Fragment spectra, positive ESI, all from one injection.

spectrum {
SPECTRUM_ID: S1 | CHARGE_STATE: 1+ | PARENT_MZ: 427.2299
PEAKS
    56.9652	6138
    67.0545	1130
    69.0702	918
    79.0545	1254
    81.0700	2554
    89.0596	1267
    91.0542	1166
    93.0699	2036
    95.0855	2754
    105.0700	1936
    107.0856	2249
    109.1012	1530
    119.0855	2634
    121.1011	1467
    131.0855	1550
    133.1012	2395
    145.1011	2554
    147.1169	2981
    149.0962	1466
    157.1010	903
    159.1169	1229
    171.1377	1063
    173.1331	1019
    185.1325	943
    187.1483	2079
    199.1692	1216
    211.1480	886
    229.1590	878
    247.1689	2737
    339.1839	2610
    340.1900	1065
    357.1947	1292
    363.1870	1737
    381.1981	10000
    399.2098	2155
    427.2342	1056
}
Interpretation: Ion formula probably C20H36NaO8+. This ion alone may not settle the call. (p = 0.58). Eluted at 341 s.
Assigned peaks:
- 427.2342 = C20H36NaO8+ precursor
- 229.1590 = C16H21O+
- 211.1480 = C16H19+
- 199.1692 = C12H23O2+
- 187.1483 = C14H19+
- 185.1325 = C14H17+
- 173.1331 = C13H17+
- 171.1377 = C10H19O2+
- 159.1169 = C12H15+
- 157.1010 = C12H13+
- 149.0962 = C10H13O+
- 147.1169 = C11H15+
- 145.1011 = C11H13+
- 131.0855 = C10H11+
- 121.1011 = C9H13+
- 119.0855 = C9H11+
- 109.1012 = C8H13+
- 107.0856 = C8H11+
- 105.0700 = C8H9+
- 95.0855 = C7H11+
- 93.0699 = C7H9+
- 91.0542 = C7H7+
- 89.0596 = C4H9O2+
- 81.0700 = C6H9+
- 79.0545 = C6H7+
- 69.0702 = C5H9+
- 67.0545 = C5H7+

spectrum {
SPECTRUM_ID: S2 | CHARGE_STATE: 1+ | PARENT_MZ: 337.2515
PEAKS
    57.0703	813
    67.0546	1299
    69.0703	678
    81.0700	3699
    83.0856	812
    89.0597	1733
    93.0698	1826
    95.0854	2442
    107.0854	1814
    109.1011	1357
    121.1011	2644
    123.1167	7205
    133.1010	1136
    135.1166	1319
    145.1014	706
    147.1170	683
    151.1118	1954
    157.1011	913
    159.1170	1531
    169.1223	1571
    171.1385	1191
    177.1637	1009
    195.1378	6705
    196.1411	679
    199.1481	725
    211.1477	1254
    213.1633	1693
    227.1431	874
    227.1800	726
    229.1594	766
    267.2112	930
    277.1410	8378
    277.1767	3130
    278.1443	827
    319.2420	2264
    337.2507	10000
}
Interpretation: Ion formula probably C24H33O+. This ion alone may not settle the call. (p = 0.75). Eluted at 345 s.
Assigned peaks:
- 337.2507 = C24H33O+ precursor
- 319.2420 = C24H31+
- 267.2112 = C20H27+
- 229.1594 = C16H21O+
- 227.1800 = C17H23+
- 227.1431 = C16H19O+
- 213.1633 = C16H21+
- 211.1477 = C16H19+
- 199.1481 = C15H19+
- 177.1637 = C13H21+
- 159.1170 = C12H15+
- 157.1011 = C12H13+
- 151.1118 = C10H15O+
- 147.1170 = C11H15+
- 145.1014 = C11H13+
- 135.1166 = C10H15+
- 123.1167 = C9H15+
- 121.1011 = C9H13+
- 109.1011 = C8H13+
- 107.0854 = C8H11+
- 95.0854 = C7H11+
- 93.0698 = C7H9+
- 83.0856 = C6H11+
- 81.0700 = C6H9+
- 69.0703 = C5H9+
- 67.0546 = C5H7+
- 57.0703 = C4H9+

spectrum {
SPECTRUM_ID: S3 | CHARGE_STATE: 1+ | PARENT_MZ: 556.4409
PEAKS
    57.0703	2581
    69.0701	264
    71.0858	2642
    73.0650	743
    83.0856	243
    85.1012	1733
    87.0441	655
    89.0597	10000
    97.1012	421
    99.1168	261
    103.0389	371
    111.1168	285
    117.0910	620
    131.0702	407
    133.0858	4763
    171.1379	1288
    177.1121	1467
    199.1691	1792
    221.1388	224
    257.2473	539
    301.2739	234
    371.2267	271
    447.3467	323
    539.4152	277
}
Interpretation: [M+NH4]+ of C28H58O9; probably Octaethylene glycol monododecyl ether, CCCCCCCCCCCCOCCOCCOCCOCCOCCOCCOCCOCCO or a near isomer. Likely class: Organooxygen compounds. (p = 0.73). Eluted at 360 s.
Ranked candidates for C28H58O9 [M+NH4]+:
- Octaethylene glycol monododecyl ether, CCCCCCCCCCCCOCCOCCOCCOCCOCCOCCOCCOCCO: 0.73
- none of these: 0.27
Assigned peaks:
- 257.2473 = C16H33O2+
- 199.1691 = C12H23O2+
- 177.1121 = C8H17O4+
- 171.1379 = C10H19O2+
- 131.0702 = C6H11O3+
- 117.0910 = C6H13O2+
- 97.1012 = C7H13+
- 89.0597 = C4H9O2+
- 87.0441 = C4H7O2+
- 85.1012 = C6H13+
- 73.0650 = C4H9O+
- 71.0858 = C5H11+
- 57.0703 = C4H9+

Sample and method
Organism: Homo sapiens
Mass spectrometer: Q Exactive
Study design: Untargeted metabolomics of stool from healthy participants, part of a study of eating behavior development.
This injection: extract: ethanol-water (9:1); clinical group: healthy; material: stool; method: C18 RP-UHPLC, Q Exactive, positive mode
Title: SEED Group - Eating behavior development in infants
Tags: Metabolomics
MassIVE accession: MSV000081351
